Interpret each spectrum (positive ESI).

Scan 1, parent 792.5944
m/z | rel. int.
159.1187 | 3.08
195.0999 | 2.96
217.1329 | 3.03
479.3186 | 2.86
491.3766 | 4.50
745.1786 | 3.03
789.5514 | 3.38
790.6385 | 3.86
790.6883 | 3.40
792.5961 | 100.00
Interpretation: The ion is C44H83NNaO9+. Another ion of the same compound would help confirm this. It comes off at 11.9 min.

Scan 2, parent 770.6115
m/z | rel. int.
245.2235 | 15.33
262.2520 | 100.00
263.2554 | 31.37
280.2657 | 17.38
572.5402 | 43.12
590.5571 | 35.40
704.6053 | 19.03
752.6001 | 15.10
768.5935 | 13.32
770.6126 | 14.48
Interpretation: Mass differences fit H2O to 752.6001. Likely formula C44H83NO9 ([M+H]+, ion C44H84NO9+). A better scan would help confirm this. It comes off at 11.9 min.

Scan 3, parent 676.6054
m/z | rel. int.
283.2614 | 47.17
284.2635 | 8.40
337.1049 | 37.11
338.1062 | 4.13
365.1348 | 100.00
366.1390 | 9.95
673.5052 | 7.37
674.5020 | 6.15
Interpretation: Tentative composition C39H82NO7+. It comes off at 11.9 min.

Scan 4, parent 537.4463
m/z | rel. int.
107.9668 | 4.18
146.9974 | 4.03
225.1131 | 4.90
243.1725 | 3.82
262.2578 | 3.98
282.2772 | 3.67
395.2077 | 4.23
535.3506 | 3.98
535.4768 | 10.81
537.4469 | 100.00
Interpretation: Tentative composition C31H62NaO5+. Another ion of the same compound would help confirm this. It comes off at 12.0 min.

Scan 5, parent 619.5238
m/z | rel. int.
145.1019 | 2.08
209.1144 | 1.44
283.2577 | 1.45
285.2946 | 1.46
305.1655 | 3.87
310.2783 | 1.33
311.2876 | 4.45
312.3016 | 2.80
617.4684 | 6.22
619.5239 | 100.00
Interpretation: Tentative composition C37H72NaO5+. Another ion of the same compound would help confirm this. It comes off at 12.1 min.

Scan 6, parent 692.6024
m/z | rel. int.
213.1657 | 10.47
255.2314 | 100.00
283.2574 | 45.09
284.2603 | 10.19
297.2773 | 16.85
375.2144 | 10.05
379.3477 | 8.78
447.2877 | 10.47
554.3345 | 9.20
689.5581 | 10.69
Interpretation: Formula: undetermined. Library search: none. It comes off at 12.1 min.

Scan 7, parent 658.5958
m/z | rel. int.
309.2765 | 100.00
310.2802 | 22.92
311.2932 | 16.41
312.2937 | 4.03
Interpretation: Tentative composition C39H80NO6+. It comes off at 12.2 min.
Chance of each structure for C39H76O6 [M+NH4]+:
  CCCCCCCCC=CCCCCCCCC(=O)OCCOCCOCCOCCOCCCCCCCCCCCCC (in silico), p=0.15
  not listed, p=0.85

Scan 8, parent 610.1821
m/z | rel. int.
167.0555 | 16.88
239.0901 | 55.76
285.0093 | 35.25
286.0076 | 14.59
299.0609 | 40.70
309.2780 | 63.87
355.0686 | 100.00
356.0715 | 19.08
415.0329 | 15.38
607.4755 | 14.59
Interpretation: Reads as siloxane background ion. A better scan would help confirm this. It comes off at 12.3 min.

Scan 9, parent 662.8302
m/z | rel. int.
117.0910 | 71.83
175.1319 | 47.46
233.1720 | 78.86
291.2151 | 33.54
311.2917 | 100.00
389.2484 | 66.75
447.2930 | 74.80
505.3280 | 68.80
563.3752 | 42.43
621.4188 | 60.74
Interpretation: Fragments with one fitting formula: 117.0910 C6H13O2+. Formula: undetermined. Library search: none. It comes off at 12.3 min.

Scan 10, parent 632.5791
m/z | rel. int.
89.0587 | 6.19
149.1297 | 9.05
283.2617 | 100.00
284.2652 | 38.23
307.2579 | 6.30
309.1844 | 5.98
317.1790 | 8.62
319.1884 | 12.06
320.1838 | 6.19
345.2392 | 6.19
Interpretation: Tentatively CCCCCCCCCCCCCCCC(=O)OCCOCCOCCOCCOCCCCCCCCCCCCC or a related isomer (C37H74O6, [M+NH4]+). A better scan would help confirm this. It comes off at 12.4 min.
Chance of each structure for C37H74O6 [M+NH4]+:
  CCCCCCCCCCCCCCCC(=O)OCCOCCOCCOCCOCCCCCCCCCCCCC, p=0.36
  not listed, p=0.64

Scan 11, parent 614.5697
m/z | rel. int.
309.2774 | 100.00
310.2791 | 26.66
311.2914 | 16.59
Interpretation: Likely formula C37H72O5 ([M+NH4]+, ion C37H76NO5+). It comes off at 12.4 min.

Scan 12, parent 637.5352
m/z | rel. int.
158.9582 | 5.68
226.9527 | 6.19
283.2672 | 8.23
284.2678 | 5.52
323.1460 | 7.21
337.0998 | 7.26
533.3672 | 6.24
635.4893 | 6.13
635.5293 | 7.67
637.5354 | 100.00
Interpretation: Tentative composition C39H73O6+. A better scan would help confirm this. It comes off at 12.4 min.

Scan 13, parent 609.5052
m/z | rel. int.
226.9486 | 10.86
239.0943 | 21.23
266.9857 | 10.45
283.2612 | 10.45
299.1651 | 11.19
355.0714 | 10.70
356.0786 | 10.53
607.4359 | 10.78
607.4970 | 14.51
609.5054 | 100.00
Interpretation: Tentative composition C37H69O6+. A better scan would help confirm this. It comes off at 12.5 min.

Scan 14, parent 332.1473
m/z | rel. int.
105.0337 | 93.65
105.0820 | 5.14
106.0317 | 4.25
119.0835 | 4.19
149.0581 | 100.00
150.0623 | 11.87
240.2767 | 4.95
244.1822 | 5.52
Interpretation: The ion is C18H22NO5+. A better scan would help confirm this. Some main peaks are unassigned, so the spectrum may be mixed. It comes off at 12.5 min.

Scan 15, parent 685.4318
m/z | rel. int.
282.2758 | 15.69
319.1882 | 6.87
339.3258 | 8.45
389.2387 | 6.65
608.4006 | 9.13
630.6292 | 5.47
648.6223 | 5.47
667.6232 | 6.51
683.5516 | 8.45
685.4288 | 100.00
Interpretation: Formula: undetermined. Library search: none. It comes off at 12.5 min.

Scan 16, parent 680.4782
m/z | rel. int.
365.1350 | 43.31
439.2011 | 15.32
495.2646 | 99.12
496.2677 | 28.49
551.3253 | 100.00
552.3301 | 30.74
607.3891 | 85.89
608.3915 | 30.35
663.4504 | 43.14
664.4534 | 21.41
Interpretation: Mass differences fit NH3 to 663.4504. Likely Tris(2,4-di-tert-butylphenyl)phosphate, CC(C)(C)c1ccc(OP(=O)(Oc2ccc(C(C)(C)C)cc2C(C)(C)C)Oc2ccc(C(C)(C)C)cc2C(C)(C)C)c(C(C)(C)C)c1 (C42H63O4P, [M+NH4]+). It comes off at 12.6 min.
Chance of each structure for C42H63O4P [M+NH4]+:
  Tris(2,4-di-tert-butylphenyl)phosphate, CC(C)(C)c1ccc(OP(=O)(Oc2ccc(C(C)(C)C)cc2C(C)(C)C)Oc2ccc(C(C)(C)C)cc2C(C)(C)C)c(C(C)(C)C)c1, p=0.79
  not listed, p=0.21

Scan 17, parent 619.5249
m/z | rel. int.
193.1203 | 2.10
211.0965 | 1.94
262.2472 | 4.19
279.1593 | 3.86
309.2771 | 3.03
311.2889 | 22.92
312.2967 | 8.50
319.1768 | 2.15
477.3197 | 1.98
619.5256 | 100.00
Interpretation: Tentative composition C39H71O5+. A better scan would help confirm this. It comes off at 12.7 min.

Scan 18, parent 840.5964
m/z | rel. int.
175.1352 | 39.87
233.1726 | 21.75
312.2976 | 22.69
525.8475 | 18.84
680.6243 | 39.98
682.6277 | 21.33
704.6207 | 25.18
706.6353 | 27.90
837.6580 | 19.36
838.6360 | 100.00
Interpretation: Formula: undetermined. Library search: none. It comes off at 12.7 min.

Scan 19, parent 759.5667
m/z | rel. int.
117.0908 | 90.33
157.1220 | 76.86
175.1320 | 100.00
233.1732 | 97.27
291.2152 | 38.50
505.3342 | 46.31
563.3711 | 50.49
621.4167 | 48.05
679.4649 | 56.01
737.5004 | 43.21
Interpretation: Fragments with one fitting formula: 157.1220 C9H17O2+, 117.0908 C6H13O2+. Formula: undetermined. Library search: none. It comes off at 12.7 min.

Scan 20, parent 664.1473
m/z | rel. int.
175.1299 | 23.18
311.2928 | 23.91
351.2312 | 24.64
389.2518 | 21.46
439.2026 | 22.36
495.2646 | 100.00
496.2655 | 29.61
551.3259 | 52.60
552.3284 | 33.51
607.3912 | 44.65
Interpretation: Formula: undetermined. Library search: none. It comes off at 12.7 min.

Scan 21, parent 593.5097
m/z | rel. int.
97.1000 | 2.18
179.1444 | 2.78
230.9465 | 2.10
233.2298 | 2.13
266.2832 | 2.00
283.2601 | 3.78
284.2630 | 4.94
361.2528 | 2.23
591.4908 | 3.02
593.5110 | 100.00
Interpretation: Tentative composition C35H70NaO5+. Another ion of the same compound would help confirm this. It comes off at 12.8 min.

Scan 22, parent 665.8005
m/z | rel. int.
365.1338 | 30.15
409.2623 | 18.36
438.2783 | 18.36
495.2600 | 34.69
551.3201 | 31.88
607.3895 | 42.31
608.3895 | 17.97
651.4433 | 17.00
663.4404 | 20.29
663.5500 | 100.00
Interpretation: Formula: undetermined. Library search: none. It comes off at 12.8 min.

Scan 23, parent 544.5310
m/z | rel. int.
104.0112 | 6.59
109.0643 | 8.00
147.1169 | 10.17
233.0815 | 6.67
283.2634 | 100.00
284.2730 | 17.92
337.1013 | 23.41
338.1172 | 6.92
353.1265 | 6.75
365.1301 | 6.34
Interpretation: Tentative composition C33H70NO4+. A better scan would help confirm this. It comes off at 12.8 min.

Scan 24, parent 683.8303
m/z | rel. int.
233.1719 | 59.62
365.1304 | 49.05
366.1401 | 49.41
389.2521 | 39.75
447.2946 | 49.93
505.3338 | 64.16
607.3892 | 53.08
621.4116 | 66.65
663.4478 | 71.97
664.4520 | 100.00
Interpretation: Formula: undetermined. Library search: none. It comes off at 12.8 min.

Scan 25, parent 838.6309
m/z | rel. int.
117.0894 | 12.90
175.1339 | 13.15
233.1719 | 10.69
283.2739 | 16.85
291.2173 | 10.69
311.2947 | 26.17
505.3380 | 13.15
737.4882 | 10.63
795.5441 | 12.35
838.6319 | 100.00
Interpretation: Tentative composition C46H89NNaO10+. Another ion of the same compound would help confirm this. It comes off at 12.8 min.

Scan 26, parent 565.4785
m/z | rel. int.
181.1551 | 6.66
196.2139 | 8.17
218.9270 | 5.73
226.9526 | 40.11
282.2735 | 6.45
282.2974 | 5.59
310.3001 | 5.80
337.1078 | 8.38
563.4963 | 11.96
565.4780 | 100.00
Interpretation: Tentative composition C33H66NaO5+. Another ion of the same compound would help confirm this. It comes off at 12.8 min.

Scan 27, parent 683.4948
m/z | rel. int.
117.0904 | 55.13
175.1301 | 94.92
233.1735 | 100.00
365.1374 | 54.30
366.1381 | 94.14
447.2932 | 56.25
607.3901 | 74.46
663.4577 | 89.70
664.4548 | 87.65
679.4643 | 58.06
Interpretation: Formula: undetermined. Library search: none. It comes off at 12.8 min.

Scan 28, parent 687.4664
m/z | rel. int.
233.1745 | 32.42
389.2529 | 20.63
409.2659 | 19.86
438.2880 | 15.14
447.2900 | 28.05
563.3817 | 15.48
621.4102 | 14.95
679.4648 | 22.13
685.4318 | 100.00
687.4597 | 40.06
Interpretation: Formula: undetermined. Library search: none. It comes off at 12.9 min.

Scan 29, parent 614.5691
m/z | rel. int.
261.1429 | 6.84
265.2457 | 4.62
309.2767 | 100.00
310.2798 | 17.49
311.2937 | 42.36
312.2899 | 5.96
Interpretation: Likely formula C37H72O5 ([M+NH4]+, ion C37H76NO5+). It comes off at 12.9 min.

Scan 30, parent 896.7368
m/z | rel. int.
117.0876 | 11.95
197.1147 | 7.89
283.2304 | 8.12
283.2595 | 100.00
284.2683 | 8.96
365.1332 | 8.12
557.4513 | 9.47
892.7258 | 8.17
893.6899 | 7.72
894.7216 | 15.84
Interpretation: Formula: undetermined. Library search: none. It comes off at 12.9 min.

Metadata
Organism: Homo sapiens
Acquired on: maXis
Study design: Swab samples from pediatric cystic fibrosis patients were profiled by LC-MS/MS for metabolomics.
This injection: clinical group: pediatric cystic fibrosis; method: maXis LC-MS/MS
Dataset: Pediatric CF samples
Tags: Cystic fibrosis, pediatric
